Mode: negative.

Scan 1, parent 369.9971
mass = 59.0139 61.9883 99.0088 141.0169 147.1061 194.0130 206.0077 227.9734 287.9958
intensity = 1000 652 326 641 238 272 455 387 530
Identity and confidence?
Probably not a sample metabolite as such: magnesium adduct ion, MgC16H9NO6Cl-. (p = 0.51) The spectrum may be mixed. tR 1537 s. CE 30.

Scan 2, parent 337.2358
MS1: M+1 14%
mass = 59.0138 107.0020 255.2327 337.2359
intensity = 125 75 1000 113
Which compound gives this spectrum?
Best ion formula, uncertain: C18H34NaO4-. This ion alone may not settle the call. (p = 0.73). tR 1535 s. CE 30.
Fragment ions: 59.0138 = C2H3O2-; 255.2327 = C16H31O2- loss of C2H3NaO2; 337.2359 = precursor

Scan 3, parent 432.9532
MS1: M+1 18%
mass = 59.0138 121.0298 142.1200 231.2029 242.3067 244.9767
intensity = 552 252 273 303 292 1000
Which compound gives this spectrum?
Reads as inorganic or metal-containing ion. A better scan would help confirm this. (p = 0.78). tR 1535 s. CE 30.

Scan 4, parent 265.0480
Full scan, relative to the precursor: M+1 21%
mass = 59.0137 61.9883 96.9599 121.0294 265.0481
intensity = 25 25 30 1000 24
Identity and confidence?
Candidate ion formulas, none certain: C9H14O7P- (63% of fragment height). If right, neutral C9H15O7P, [M-H]-. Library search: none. tR 1536 s. CE 30.

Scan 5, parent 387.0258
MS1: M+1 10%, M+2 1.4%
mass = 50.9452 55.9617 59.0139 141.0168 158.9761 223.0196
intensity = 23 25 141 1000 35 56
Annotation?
Probably not a sample metabolite as such: salt cluster ion, C10H15O10Na4-. (p = 0.89). tR 1537 s. CE 30.

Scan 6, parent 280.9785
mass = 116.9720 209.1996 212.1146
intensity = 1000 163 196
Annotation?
Probably not a sample metabolite as such: salt cluster ion, C6H9O6ClNa3-. A better scan would help confirm this. (p = 0.93) The spectrum may be mixed. tR 1537 s. CE 30.

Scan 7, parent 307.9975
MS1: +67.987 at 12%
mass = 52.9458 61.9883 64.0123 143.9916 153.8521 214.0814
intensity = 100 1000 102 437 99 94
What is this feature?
Probably not a sample metabolite as such: salt cluster ion, C6H9NO9Na3-. (p = 0.97). tR 1537 s. CE 30.

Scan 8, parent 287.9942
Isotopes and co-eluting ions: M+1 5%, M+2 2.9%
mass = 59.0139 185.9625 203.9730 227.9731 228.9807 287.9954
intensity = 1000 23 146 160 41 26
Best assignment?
Mass differences fit C2H4O2 to 227.9731. Candidate ion formulas, none certain: C8H8N3O5P2- (100% of fragment height); C6H11NO8PS- (91% of fragment height). If right, neutral C8H9N3O5P2, [M-H]-. If C8H8N3O5P2-: fragment formulas: 227.9731 C6H4N3O3P2-, 203.9730 C4H4N3O3P2-, 59.0139 C2H3O2-. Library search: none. tR 1537 s. CE 30.

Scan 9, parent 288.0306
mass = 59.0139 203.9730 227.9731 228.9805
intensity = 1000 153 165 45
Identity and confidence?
Candidate ion formulas, none certain: C7H15NO7PS- (91% of fragment height). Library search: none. The spectrum may be mixed. tR 1537 s. CE 30.

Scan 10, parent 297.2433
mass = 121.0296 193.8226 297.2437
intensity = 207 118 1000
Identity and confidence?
Ion formula C18H33O3-; adduct and structure open. A better scan would help confirm this. The spectrum may be mixed. tR 1536 s. CE 30.

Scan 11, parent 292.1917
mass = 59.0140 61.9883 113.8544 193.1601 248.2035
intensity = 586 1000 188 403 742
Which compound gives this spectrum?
Best ion formula, uncertain: C17H26NO3-. This ion alone may not settle the call. (p = 0.67) The spectrum may be mixed. tR 1537 s. CE 30.
Fragment ions: 59.0140 = C2H3O2-; 193.1601 = C13H21O- loss of C4H5NO2

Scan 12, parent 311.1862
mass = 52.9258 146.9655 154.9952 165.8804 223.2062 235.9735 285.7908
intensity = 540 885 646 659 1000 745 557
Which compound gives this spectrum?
Best ion formula, uncertain: C17H27O5-. A better scan would help confirm this. The spectrum may be mixed. tR 1536 s. CE 30.

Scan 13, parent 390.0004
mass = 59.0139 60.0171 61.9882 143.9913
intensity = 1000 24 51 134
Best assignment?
Probably not a sample metabolite as such: salt cluster ion, C8H12NO11Na4-. (p = 0.97) The spectrum may be mixed. tR 1536 s. CE 30.

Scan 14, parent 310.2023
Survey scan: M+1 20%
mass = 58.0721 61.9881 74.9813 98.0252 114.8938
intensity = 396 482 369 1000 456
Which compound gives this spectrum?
Best ion formula, uncertain: C17H28NO4-. A better scan would help confirm this. (p = 0.89). tR 1536 s. CE 30.
Fragment ions: 98.0252 = C4H4NO2-

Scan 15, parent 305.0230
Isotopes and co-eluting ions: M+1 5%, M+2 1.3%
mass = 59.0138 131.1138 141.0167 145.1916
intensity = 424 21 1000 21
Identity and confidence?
Probably not a sample metabolite as such: salt cluster ion, C8H12O8Na3-. (p = 0.97). tR 1537 s. CE 30.

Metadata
Organism or sample type: Caenorhabditis elegans
Mass spectrometer: Thermo Orbitrap ID-X Tribrid
Study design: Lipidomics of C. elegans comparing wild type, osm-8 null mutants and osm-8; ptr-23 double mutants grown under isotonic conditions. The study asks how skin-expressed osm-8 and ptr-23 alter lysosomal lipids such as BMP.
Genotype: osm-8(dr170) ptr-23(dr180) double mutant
Method: negative mode lipidomics, C18
Medium: NGM plates with OP50, 51 mM NaCl
Time: day 1 adult
Material: whole worms (day 1 adults)
Project: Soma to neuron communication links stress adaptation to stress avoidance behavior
